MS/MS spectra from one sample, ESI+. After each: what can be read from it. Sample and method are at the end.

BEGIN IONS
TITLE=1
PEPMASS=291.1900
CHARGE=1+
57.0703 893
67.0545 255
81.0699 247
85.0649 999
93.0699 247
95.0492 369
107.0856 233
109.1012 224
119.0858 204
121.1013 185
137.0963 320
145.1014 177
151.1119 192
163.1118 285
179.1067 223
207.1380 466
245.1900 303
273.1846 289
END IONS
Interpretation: Ranked ion formulas (unconfirmed): C13H27N2O5+, score 0.15. Fragments with one fitting formula: 145.1014 C11H13+, 121.1013 C9H13+, 119.0858 C9H11+, 109.1012 C8H13+, 107.0856 C8H11+, 93.0699 C7H9+, 81.0699 C6H9+, 67.0545 C5H7+, 57.0703 C4H9+. RT 4.8 min.

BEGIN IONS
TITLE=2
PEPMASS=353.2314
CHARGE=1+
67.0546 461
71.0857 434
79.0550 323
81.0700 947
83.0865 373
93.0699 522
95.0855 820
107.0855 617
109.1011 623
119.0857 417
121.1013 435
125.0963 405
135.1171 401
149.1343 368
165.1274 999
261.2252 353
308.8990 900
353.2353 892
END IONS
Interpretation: Ion formula probably C20H33O5+. RT 4.9 min.
Peak assignments: 67.0546 = C5H7+; 71.0857 = C5H11+; 79.0550 = C6H7+; 81.0700 = C6H9+; 83.0865 = C6H11+; 93.0699 = C7H9+; 95.0855 = C7H11+; 107.0855 = C8H11+; 109.1011 = C8H13+; 119.0857 = C9H11+; 121.1013 = C9H13+; 135.1171 = C10H15+; 165.1274 = C11H17O+ loss of C9H16O4; 353.2353 = precursor

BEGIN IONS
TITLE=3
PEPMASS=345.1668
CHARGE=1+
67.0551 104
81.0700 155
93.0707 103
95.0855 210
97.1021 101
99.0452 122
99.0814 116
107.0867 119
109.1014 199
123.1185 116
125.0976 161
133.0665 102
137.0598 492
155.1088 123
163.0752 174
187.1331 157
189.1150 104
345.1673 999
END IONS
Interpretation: Ion C18H26NaO5+, likely [M+Na]+ of C18H26O5; structure open. This ion alone may not settle the call. RT 4.8 min.
Peak assignments: 67.0551 = C5H7+; 81.0700 = C6H9+; 93.0707 = C7H9+; 95.0855 = C7H11+; 97.1021 = C7H13+; 99.0452 = C5H7O2+; 99.0814 = C6H11O+; 107.0867 = C8H11+; 109.1014 = C8H13+; 137.0598 = C8H9O2+; 163.0752 = C10H11O2+ loss of C8H15NaO3; 187.1331 = C10H19O3+ loss of C8H7NaO2; 345.1673 = precursor

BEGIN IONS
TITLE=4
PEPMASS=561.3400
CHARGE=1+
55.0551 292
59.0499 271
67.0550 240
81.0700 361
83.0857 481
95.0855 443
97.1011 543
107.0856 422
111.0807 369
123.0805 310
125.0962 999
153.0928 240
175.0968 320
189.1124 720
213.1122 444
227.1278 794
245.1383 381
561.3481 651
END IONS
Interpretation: Ranked ion formulas (unconfirmed): C32H49O8+, score 0.27. Fragments with one fitting formula: 107.0856 C8H11+, 97.1011 C7H13+, 95.0855 C7H11+, 83.0857 C6H11+, 81.0700 C6H9+, 67.0550 C5H7+, 59.0499 C3H7O+, 55.0551 C4H7+. RT 4.8 min.

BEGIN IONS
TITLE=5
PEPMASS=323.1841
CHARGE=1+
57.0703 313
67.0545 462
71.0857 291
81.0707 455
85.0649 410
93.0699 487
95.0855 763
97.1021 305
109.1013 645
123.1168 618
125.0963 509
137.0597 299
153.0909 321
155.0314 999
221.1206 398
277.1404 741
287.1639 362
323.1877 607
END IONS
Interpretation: Ion formula probably C18H27O5+. This ion alone may not settle the call. RT 4.8 min.
Peak assignments: 57.0703 = C4H9+; 67.0545 = C5H7+; 71.0857 = C5H11+; 81.0707 = C6H9+; 85.0649 = C5H9O+; 93.0699 = C7H9+; 95.0855 = C7H11+; 97.1021 = C7H13+; 109.1013 = C8H13+; 123.1168 = C9H15+; 137.0597 = C8H9O2+ loss of C10H18O3; 153.0909 = C9H13O2+ loss of C9H14O3; 287.1639 = C18H23O3+ loss of 2 H2O; 323.1877 = precursor

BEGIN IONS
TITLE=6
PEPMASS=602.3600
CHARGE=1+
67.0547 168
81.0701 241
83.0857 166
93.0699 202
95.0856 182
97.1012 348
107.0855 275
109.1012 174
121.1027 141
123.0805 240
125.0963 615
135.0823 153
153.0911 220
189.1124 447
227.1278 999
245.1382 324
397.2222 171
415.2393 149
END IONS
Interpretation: Fragments with one fitting formula: 109.1012 C8H13+, 107.0855 C8H11+, 97.1012 C7H13+, 95.0856 C7H11+, 93.0699 C7H9+, 83.0857 C6H11+, 81.0701 C6H9+, 67.0547 C5H7+. RT 4.9 min.

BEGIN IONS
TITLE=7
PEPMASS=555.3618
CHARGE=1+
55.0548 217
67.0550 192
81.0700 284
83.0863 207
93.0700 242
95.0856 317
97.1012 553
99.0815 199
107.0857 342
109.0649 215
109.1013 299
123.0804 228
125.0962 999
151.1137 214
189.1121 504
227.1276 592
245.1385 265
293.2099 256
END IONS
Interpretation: Fragments with one fitting formula: 109.1013 C8H13+, 107.0857 C8H11+, 99.0815 C6H11O+, 97.1012 C7H13+, 95.0856 C7H11+, 93.0700 C7H9+, 83.0863 C6H11+, 81.0700 C6H9+, 67.0550 C5H7+, 55.0548 C4H7+. RT 4.8 min.

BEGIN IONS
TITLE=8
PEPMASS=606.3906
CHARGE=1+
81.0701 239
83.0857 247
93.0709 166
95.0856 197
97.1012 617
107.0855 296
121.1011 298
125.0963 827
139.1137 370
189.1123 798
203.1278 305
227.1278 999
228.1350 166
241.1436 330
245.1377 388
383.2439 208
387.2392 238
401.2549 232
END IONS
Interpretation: Ion formula probably C30H56NO11+. RT 4.9 min.
Peak assignments: 81.0701 = C6H9+; 83.0857 = C6H11+; 93.0709 = C7H9+; 95.0856 = C7H11+; 97.1012 = C7H13+; 107.0855 = C8H11+; 121.1011 = C9H13+; 189.1123 = C9H17O4+; 203.1278 = C10H19O4+; 227.1278 = C12H19O4+; 241.1436 = C13H21O4+; 245.1377 = C12H21O5+; 383.2439 = C21H35O6+; 387.2392 = C20H35O7+; 401.2549 = C21H37O7+

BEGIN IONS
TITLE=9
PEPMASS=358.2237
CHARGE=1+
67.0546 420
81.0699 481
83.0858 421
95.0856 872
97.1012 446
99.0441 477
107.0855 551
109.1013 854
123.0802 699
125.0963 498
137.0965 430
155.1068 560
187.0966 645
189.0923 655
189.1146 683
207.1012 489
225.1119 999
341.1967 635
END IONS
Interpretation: Ion formula probably C18H32NO6+. RT 4.8 min.
Peak assignments: 67.0546 = C5H7+; 81.0699 = C6H9+; 83.0858 = C6H11+; 95.0856 = C7H11+; 97.1012 = C7H13+; 99.0441 = C5H7O2+; 107.0855 = C8H11+; 109.1013 = C8H13+; 137.0965 = C9H13O+; 155.1068 = C9H15O2+; 187.0966 = C9H15O4+ loss of C9H17NO2; 189.0923 = C12H13O2+ loss of C6H19NO4; 225.1119 = C12H17O4+ loss of C6H15NO2; 341.1967 = C18H29O6+ loss of NH3

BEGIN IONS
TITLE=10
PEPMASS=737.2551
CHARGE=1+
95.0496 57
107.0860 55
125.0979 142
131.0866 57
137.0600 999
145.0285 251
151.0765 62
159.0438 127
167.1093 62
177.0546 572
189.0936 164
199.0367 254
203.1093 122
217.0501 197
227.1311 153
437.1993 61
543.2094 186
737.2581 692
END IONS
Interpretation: Tentatively COc1cc(C=CC(=O)OCC(Cc2ccc(O)c(OC)c2)C(COC(=O)C=Cc2ccc(O)c(OC)c2)Cc2ccc(O)c(OC)c2)ccc1O or a related isomer (C40H42O12, [M+Na]+). RT 4.8 min.
Candidates for C40H42O12 [M+Na]+, with the chance of each: COc1cc(C=CC(=O)OCC(Cc2ccc(O)c(OC)c2)C(COC(=O)C=Cc2ccc(O)c(OC)c2)Cc2ccc(O)c(OC)c2)ccc1O, p=0.32; not listed, p=0.68
Peak assignments: 95.0496 = C6H7O+; 107.0860 = C8H11+; 131.0866 = C10H11+; 137.0600 = C8H9O2+; 145.0285 = C9H5O2+; 151.0765 = C9H11O2+; 159.0438 = C10H7O2+; 177.0546 = C10H9O3+; 199.0367 = C10H8NaO3+; 217.0501 = C12H9O4+; 737.2581 = precursor

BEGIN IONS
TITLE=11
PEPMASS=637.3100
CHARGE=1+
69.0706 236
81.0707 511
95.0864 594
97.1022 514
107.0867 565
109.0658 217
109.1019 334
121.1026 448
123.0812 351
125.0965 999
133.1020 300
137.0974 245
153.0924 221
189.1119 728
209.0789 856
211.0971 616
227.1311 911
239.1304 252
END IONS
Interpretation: Fragments with one fitting formula: 133.1020 C10H13+, 109.1019 C8H13+, 109.0658 C7H9O+, 107.0867 C8H11+, 97.1022 C7H13+, 95.0864 C7H11+, 81.0707 C6H9+, 69.0706 C5H9+. RT 4.9 min.

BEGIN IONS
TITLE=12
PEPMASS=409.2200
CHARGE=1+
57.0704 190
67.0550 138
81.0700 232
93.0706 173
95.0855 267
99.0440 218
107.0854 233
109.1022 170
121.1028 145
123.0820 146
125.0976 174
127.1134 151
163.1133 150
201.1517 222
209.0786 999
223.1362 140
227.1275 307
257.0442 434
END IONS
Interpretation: Fragments with one fitting formula: 109.1022 C8H13+, 107.0854 C8H11+, 95.0855 C7H11+, 93.0706 C7H9+, 81.0700 C6H9+, 67.0550 C5H7+, 57.0704 C4H9+. RT 4.8 min.

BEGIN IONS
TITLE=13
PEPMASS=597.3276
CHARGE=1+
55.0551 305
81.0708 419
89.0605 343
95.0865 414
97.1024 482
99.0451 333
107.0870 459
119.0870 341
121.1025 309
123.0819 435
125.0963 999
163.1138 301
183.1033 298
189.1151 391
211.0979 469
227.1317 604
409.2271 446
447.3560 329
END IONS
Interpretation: Ion formula probably C29H50NaO11+. A better scan would help confirm this. RT 4.8 min.
Peak assignments: 55.0551 = C4H7+; 81.0708 = C6H9+; 89.0605 = C4H9O2+; 95.0865 = C7H11+; 97.1024 = C7H13+; 99.0451 = C5H7O2+; 211.0979 = C11H15O4+

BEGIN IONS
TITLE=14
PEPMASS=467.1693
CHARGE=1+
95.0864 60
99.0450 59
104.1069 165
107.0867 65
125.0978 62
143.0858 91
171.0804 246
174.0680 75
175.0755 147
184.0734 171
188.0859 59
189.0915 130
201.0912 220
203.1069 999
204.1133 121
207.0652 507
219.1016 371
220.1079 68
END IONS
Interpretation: Fragments with one fitting formula: 143.0858 C11H11+, 107.0867 C8H11+, 104.1069 C5H14NO+, 99.0450 C5H7O2+, 95.0864 C7H11+. Commonly read as 104.1069 (choline), though other structures fit. RT 4.8 min.

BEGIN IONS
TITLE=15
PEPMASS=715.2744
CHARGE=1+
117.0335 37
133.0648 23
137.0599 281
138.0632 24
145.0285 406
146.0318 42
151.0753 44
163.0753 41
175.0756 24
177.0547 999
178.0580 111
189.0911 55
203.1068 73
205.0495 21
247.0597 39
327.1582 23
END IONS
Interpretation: Ion formula probably C40H43O12+. Likely class: Dibenzylbutane lignans. RT 4.8 min.
Peak assignments: 137.0599 = C8H9O2+; 145.0285 = C9H5O2+; 151.0753 = C9H11O2+; 163.0753 = C10H11O2+; 177.0547 = C10H9O3+; 189.0911 = C12H13O2+; 203.1068 = C13H15O2+

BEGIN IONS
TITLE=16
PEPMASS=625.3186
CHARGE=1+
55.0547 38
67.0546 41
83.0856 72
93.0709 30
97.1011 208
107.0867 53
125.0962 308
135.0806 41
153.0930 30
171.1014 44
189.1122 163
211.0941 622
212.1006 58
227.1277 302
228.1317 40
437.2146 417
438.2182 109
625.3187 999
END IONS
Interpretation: Ion formula probably C30H50NaO12+. RT 4.8 min.
Peak assignments: 55.0547 = C4H7+; 67.0546 = C5H7+; 83.0856 = C6H11+; 93.0709 = C7H9+; 97.1011 = C7H13+; 107.0867 = C8H11+; 135.0806 = C9H11O+; 171.1014 = C9H15O3+; 189.1122 = C9H17O4+; 211.0941 = C9H16NaO4+; 227.1277 = C12H19O4+; 625.3187 = precursor

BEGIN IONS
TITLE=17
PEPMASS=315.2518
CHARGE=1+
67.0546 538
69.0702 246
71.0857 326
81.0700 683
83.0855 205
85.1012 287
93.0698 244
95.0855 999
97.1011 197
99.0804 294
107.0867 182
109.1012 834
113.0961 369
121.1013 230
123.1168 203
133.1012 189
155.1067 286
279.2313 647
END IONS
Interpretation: Tentatively the lipid FA 18:1;O2 (C18H34O4, [M+H]+). RT 4.8 min.
Peak assignments: 67.0546 = C5H7+; 69.0702 = C5H9+; 71.0857 = C5H11+; 81.0700 = C6H9+; 83.0855 = C6H11+; 85.1012 = C6H13+; 93.0698 = C7H9+; 95.0855 = C7H11+; 97.1011 = C7H13+; 99.0804 = C6H11O+; 107.0867 = C8H11+; 109.1012 = C8H13+; 113.0961 = C7H13O+; 121.1013 = C9H13+ loss of C9H22O4; 123.1168 = C9H15+ loss of C9H20O4; 133.1012 = C10H13+ loss of C8H22O4; 155.1067 = C9H15O2+ loss of C9H20O2; 279.2313 = C18H31O2+ loss of 2 H2O

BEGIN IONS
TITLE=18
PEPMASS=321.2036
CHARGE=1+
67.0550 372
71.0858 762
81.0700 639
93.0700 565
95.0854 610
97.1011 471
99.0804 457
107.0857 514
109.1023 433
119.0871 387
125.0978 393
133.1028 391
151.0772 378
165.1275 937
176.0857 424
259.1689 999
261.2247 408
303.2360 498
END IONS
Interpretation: Ranked ion formulas (unconfirmed): C19H29O4+, score 0.10. Fragments with one fitting formula: 109.1023 C8H13+, 107.0857 C8H11+, 97.1011 C7H13+, 95.0854 C7H11+, 93.0700 C7H9+, 81.0700 C6H9+, 71.0858 C5H11+, 67.0550 C5H7+. RT 4.8 min.

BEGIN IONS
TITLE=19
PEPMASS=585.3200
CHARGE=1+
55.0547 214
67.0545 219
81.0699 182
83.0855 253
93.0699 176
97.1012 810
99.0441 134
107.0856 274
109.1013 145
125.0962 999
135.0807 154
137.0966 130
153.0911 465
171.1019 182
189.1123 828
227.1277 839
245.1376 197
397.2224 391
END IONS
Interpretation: Ranked ion formulas (unconfirmed): C30H50O9P+, score 0.19. Fragments with one fitting formula: 109.1013 C8H13+, 107.0856 C8H11+, 97.1012 C7H13+, 93.0699 C7H9+, 83.0855 C6H11+, 81.0699 C6H9+, 67.0545 C5H7+, 55.0547 C4H7+. RT 4.8 min.

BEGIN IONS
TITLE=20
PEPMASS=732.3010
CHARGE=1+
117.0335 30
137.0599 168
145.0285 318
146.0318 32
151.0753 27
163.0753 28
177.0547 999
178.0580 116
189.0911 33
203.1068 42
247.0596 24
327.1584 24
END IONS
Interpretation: Tentatively COc1cc(C=CC(=O)OCC(Cc2ccc(O)c(OC)c2)C(COC(=O)C=Cc2ccc(O)c(OC)c2)Cc2ccc(O)c(OC)c2)ccc1O (C40H42O12, [M+NH4]+). Likely class: Dibenzylbutane lignans. RT 4.8 min.
Candidates for C40H42O12 [M+NH4]+, with the chance of each: COc1cc(C=CC(=O)OCC(Cc2ccc(O)c(OC)c2)C(COC(=O)C=Cc2ccc(O)c(OC)c2)Cc2ccc(O)c(OC)c2)ccc1O, p=0.65; COc1ccc(C=CC(=O)OCC(Cc2ccc(O)c(OC)c2)C(COC(=O)C=Cc2ccc(O)c(OC)c2)Cc2ccc(O)c(OC)c2)cc1O, p=0.07; not listed, p=0.28
Peak assignments: 137.0599 = C8H9O2+; 145.0285 = C9H5O2+; 177.0547 = C10H9O3+; 203.1068 = C13H15O2+

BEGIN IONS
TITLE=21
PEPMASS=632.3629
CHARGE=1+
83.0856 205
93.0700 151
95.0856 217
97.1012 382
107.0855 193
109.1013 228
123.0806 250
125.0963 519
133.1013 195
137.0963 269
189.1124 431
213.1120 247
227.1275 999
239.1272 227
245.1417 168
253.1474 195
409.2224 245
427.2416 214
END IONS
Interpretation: Ion formula probably C31H54NO12+. RT 4.9 min.
Peak assignments: 83.0856 = C6H11+; 93.0700 = C7H9+; 95.0856 = C7H11+; 97.1012 = C7H13+; 107.0855 = C8H11+; 109.1013 = C8H13+; 133.1013 = C10H13+; 137.0963 = C9H13O+; 189.1124 = C9H17O4+; 213.1120 = C11H17O4+; 227.1275 = C12H19O4+; 239.1272 = C13H19O4+; 409.2224 = C22H33O7+

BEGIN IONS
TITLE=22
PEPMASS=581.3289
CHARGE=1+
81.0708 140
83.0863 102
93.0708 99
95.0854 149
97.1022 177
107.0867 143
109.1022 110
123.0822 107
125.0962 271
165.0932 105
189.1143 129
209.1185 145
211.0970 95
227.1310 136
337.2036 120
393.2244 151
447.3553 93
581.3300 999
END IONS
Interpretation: Fragments with one fitting formula: 109.1022 C8H13+, 107.0867 C8H11+, 97.1022 C7H13+, 95.0854 C7H11+, 93.0708 C7H9+, 83.0863 C6H11+, 81.0708 C6H9+. RT 4.9 min.

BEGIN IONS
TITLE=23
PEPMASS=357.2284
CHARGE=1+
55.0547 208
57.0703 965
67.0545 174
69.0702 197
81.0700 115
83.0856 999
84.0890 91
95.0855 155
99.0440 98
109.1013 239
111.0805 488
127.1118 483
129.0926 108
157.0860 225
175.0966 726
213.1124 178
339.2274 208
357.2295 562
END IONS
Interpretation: Ion formula probably C19H33O6+. RT 4.8 min.
Peak assignments: 55.0547 = C4H7+; 57.0703 = C4H9+; 67.0545 = C5H7+; 69.0702 = C5H9+; 81.0700 = C6H9+; 83.0856 = C6H11+; 95.0855 = C7H11+; 99.0440 = C5H7O2+; 109.1013 = C8H13+; 111.0805 = C7H11O+; 127.1118 = C8H15O+; 157.0860 = C8H13O3+; 175.0966 = C8H15O4+ loss of C11H18O2; 213.1124 = C11H17O4+ loss of C8H16O2; 357.2295 = precursor

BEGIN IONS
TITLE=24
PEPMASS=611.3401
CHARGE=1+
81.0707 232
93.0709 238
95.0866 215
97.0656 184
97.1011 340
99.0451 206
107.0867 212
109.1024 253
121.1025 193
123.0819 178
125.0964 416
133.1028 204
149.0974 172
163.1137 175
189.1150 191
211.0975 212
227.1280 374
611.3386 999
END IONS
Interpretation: Ion formula probably C30H52NaO11+. RT 4.9 min.
Peak assignments: 81.0707 = C6H9+; 93.0709 = C7H9+; 95.0866 = C7H11+; 97.0656 = C6H9O+; 97.1011 = C7H13+; 99.0451 = C5H7O2+; 107.0867 = C8H11+; 109.1024 = C8H13+; 121.1025 = C9H13+; 149.0974 = C10H13O+; 211.0975 = C11H15O4+; 227.1280 = C12H19O4+; 611.3386 = precursor

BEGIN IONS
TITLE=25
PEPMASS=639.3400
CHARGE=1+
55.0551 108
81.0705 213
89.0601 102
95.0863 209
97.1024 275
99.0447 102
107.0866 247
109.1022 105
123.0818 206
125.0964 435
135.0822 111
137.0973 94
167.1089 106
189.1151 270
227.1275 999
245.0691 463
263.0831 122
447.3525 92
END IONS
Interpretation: Fragments with one fitting formula: 137.0973 C9H13O+, 109.1022 C8H13+, 107.0866 C8H11+, 99.0447 C5H7O2+, 97.1024 C7H13+, 95.0863 C7H11+, 89.0601 C4H9O2+, 81.0705 C6H9+, 55.0551 C4H7+. RT 4.8 min.

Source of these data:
Organism: Homo sapiens
MS platform: Q Exactive
Preparation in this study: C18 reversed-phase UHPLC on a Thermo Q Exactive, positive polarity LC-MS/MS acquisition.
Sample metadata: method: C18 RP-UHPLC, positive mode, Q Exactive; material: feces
Data set: ONR HumanStudy
Accession: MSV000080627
